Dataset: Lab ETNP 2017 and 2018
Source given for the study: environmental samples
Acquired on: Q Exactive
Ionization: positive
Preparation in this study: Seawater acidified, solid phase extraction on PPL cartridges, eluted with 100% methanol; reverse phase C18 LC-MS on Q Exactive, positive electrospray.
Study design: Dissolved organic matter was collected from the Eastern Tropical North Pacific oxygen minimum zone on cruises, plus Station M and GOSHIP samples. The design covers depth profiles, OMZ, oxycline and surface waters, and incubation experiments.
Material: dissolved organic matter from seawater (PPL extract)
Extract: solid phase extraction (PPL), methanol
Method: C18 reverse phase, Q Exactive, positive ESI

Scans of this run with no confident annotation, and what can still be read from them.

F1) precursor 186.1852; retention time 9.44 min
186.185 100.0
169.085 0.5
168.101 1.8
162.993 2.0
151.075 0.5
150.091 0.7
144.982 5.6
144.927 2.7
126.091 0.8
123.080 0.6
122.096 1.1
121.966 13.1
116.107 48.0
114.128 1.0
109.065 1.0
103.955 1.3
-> Tentative composition C11H24NO+. This scan alone may not settle the call. Estimated probability 0.89.
Peaks:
116.107 C6H14NO+ (C5H10 lost)
186.185 C11H24NO+ (precursor)
Ranked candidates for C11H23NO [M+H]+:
N,N-dimethylnonanamide, CCCCCCCCC(=O)N(C)C: 0.05
N-methyldecanamide, CCCCCCCCCC(=O)NC: 0.05
undecanamide, CCCCCCCCCCC(N)=O: 0.04
none of these: 0.86

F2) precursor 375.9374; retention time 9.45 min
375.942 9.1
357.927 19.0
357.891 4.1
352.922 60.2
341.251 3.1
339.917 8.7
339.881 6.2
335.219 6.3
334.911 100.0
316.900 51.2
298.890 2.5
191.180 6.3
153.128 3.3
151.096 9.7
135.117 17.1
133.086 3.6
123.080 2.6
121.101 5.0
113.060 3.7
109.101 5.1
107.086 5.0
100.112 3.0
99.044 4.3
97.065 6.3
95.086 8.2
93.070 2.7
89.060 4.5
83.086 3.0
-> Likely inorganic or metal-containing ion. Estimated probability 0.80.

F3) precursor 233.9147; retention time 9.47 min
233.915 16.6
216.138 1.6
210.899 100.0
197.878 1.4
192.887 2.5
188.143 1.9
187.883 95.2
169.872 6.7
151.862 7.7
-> Likely inorganic or metal-containing ion. Estimated probability 0.80.

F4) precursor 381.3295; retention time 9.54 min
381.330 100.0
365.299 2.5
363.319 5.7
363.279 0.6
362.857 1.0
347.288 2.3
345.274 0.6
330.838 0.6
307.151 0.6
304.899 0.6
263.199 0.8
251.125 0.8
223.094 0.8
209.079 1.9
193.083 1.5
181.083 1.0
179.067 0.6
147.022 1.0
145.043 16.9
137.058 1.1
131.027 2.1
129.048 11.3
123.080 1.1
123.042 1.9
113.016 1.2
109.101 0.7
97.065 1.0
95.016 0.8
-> Mass differences fit H2O to 363.319. Small ions: 123.080 C8H11O+, 97.065 C6H9O+.

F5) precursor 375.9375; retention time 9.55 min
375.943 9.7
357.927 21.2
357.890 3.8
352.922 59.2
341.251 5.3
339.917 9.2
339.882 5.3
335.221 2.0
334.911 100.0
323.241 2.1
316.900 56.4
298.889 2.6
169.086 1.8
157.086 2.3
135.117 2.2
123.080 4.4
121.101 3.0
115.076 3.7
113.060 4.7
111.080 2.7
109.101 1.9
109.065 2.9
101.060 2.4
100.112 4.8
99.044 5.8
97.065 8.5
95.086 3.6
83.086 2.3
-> Likely inorganic or metal-containing ion. Estimated probability 0.80.

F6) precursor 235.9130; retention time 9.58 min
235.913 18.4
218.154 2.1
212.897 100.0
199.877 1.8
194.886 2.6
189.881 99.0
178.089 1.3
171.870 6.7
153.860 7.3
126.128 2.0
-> Likely inorganic or metal-containing ion. Estimated probability 0.80.

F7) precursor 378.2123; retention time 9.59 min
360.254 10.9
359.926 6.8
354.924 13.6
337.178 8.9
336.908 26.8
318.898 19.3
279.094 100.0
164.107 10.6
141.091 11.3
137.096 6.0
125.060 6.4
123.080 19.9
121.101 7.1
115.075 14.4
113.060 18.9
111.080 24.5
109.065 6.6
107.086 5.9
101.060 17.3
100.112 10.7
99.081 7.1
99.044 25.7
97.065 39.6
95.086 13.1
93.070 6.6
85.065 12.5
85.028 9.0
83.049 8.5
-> Likely formula C17H28O8 ([M+NH4]+, ion C17H32NO8+). Estimated probability 0.78.
Peaks:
83.049 C5H7O+
85.028 C4H5O2+
85.065 C5H9O+
93.070 C7H9+
95.086 C7H11+
97.065 C6H9O+
99.044 C5H7O2+
99.081 C6H11O+
101.060 C5H9O2+
107.086 C8H11+
109.065 C7H9O+
111.080 C7H11O+
113.060 C6H9O2+
115.075 C6H11O2+
121.101 C9H13+
123.080 C8H11O+
125.060 C7H9O2+
137.096 C9H13O+
141.091 C8H13O2+
164.107 C10H14NO+

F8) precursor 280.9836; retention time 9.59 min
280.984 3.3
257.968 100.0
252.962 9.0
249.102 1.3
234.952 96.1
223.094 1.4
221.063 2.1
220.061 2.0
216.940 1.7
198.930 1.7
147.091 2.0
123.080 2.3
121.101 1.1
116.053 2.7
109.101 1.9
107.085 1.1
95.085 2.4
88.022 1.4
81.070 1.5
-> Likely inorganic or metal-containing ion. Estimated probability 0.80.

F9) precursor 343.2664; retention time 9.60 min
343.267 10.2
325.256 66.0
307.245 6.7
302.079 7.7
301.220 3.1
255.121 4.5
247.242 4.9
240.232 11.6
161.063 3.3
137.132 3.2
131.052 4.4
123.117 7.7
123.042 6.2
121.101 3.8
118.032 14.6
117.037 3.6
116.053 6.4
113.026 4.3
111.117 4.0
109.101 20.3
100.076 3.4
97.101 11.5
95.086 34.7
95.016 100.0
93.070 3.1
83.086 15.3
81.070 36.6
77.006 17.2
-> Likely formula C20H38O2S ([M+H]+, ion C20H39O2S+). Estimated probability 0.74.
Peaks:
77.006 C2H5OS+
81.070 C6H9+
83.086 C6H11+
95.016 C2H7O2S+
95.086 C7H11+
97.101 C7H13+
109.101 C8H13+
123.117 C9H15+
131.052 C6H11OS+
247.242 C18H31+ (C2H8O2S lost)
307.245 C20H35S+ (2 H2O lost)
325.256 C20H37OS+ (H2O lost)
343.267 C20H39O2S+ (precursor)
Ranked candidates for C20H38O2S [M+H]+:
CCCCCC=CCC=CCCCCCCCCS(=O)CCO (in silico): 0.18
none of these: 0.82

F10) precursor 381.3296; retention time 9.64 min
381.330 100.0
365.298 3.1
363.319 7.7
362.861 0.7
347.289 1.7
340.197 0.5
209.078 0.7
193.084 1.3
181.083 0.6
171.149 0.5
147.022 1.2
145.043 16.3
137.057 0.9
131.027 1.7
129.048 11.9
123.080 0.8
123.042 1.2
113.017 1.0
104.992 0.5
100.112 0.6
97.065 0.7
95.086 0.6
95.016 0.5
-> Mass differences fit H2O to 363.319. Small ions: 123.080 C8H11O+.

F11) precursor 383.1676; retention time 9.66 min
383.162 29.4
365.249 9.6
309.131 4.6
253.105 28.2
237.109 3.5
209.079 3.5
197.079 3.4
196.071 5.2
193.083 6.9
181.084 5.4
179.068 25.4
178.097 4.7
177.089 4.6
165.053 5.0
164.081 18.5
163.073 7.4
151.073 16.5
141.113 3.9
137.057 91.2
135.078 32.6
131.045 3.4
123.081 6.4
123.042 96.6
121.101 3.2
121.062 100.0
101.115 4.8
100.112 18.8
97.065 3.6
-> Likely formula C17H28O8 ([M+Na]+, ion C17H28NaO8+). Estimated probability 0.80.
Peaks:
121.062 C6H10NaO+
123.042 C5H8NaO2+
123.081 C8H11O+
135.078 C7H12NaO+
137.057 C6H10NaO2+
151.073 C7H12NaO2+
163.073 C8H12NaO2+
165.053 C7H10NaO3+
177.089 C9H14NaO2+
179.068 C8H12NaO3+
181.084 C8H14NaO3+
193.083 C9H14NaO3+
253.105 C11H18NaO5+
309.131 C14H22NaO6+ (C3H6O2 lost)

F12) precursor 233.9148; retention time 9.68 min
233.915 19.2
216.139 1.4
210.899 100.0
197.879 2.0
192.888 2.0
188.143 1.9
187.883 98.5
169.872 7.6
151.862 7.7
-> Likely inorganic or metal-containing ion. Estimated probability 0.80.

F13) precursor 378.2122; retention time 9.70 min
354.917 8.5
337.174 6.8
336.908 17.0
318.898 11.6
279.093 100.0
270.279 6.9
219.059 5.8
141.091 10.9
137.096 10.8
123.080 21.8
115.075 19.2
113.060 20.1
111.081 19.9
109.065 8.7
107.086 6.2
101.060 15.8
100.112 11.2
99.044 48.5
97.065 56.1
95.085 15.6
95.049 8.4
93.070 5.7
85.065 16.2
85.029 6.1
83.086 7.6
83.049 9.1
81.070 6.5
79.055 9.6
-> Likely formula C17H28O8 ([M+NH4]+, ion C17H32NO8+). Estimated probability 0.79.
Peaks:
79.055 C6H7+
81.070 C6H9+
83.049 C5H7O+
83.086 C6H11+
85.029 C4H5O2+
85.065 C5H9O+
93.070 C7H9+
95.049 C6H7O+
95.085 C7H11+
97.065 C6H9O+
99.044 C5H7O2+
101.060 C5H9O2+
107.086 C8H11+
109.065 C7H9O+
111.081 C7H11O+
113.060 C6H9O2+
115.075 C6H11O2+
123.080 C8H11O+
137.096 C9H13O+
141.091 C8H13O2+

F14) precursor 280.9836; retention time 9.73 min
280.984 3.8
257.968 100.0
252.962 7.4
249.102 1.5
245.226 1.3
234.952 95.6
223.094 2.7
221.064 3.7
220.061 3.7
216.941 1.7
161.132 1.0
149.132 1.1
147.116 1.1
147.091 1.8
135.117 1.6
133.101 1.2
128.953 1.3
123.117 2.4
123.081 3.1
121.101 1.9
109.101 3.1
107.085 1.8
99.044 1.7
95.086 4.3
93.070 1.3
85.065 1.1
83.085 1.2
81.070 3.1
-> Likely inorganic or metal-containing ion. Estimated probability 0.80.

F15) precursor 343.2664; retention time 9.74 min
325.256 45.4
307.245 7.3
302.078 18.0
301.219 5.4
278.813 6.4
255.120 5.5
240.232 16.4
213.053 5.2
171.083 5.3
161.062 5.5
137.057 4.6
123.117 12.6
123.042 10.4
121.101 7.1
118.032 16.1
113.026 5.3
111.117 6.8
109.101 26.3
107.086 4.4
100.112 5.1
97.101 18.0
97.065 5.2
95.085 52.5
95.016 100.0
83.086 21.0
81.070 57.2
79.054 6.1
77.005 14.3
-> Likely formula C20H38O2S ([M+H]+, ion C20H39O2S+). Estimated probability 0.72.
Peaks:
77.005 C2H5OS+
79.054 C6H7+
81.070 C6H9+
83.086 C6H11+
95.016 C2H7O2S+
95.085 C7H11+
97.065 C6H9O+
97.101 C7H13+
107.086 C8H11+
109.101 C8H13+
111.117 C8H15+
121.101 C9H13+
123.117 C9H15+
161.062 C7H13O2S+
171.083 C9H15OS+
301.219 C17H33O2S+ (C3H6 lost)
307.245 C20H35S+ (2 H2O lost)
325.256 C20H37OS+ (H2O lost)
Ranked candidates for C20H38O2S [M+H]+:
CCCCCC=CCC=CCCCCCCCCS(=O)CCO (in silico): 0.18
none of these: 0.82

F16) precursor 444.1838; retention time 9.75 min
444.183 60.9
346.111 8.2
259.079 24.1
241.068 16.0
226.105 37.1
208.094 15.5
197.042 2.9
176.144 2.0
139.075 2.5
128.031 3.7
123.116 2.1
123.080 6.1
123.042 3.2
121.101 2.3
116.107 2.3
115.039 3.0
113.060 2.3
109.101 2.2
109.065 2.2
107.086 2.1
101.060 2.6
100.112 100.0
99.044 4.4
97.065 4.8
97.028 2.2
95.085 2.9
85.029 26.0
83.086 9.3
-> Ranked ion formulas (unconfirmed): C18H31NNaO10+ 0.20. Small ions: 123.080 C8H11O+, 100.112 C6H14N+, 85.029 C4H5O2+, 83.086 C6H11+.

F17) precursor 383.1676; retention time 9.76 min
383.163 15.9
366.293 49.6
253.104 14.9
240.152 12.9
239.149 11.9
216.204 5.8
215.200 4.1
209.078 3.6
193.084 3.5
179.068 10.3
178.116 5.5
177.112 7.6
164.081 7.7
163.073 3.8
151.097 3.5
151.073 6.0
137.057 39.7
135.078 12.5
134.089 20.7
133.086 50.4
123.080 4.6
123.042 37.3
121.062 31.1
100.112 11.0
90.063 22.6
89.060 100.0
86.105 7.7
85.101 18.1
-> Likely formula C17H28O8 ([M+Na]+, ion C17H28NaO8+). Estimated probability 0.70.
Peaks:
85.101 C6H13+
89.060 C4H9O2+
121.062 C6H10NaO+
123.042 C5H8NaO2+
123.080 C8H11O+
133.086 C6H13O3+
135.078 C7H12NaO+
137.057 C6H10NaO2+
151.073 C7H12NaO2+
177.112 C8H17O4+
179.068 C8H12NaO3+
215.200 C13H27O2+
239.149 C10H23O6+
253.104 C11H18NaO5+

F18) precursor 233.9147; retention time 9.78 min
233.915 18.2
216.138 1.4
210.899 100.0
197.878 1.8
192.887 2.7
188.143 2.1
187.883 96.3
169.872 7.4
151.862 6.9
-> Likely inorganic or metal-containing ion. Estimated probability 0.80.

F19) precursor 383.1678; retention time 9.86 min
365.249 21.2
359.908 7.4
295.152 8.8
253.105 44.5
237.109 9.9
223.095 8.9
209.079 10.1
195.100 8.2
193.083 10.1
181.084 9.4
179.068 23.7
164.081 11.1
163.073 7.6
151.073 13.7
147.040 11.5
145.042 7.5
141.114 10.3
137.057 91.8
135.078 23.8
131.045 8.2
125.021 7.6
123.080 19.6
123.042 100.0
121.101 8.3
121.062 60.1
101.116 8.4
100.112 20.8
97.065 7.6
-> Likely formula C17H28O8 ([M+Na]+, ion C17H28NaO8+). Estimated probability 0.79.
Peaks:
97.065 C6H9O+
121.062 C6H10NaO+
121.101 C9H13+
123.042 C5H8NaO2+
123.080 C8H11O+
125.021 C4H6NaO3+
135.078 C7H12NaO+
137.057 C6H10NaO2+
151.073 C7H12NaO2+
163.073 C8H12NaO2+
179.068 C8H12NaO3+
181.084 C8H14NaO3+
193.083 C9H14NaO3+
195.100 C9H16NaO3+
209.079 C9H14NaO4+
223.095 C10H16NaO4+
237.109 C11H18NaO4+
253.105 C11H18NaO5+
295.152 C14H24NaO5+ (C3H4O3 lost)
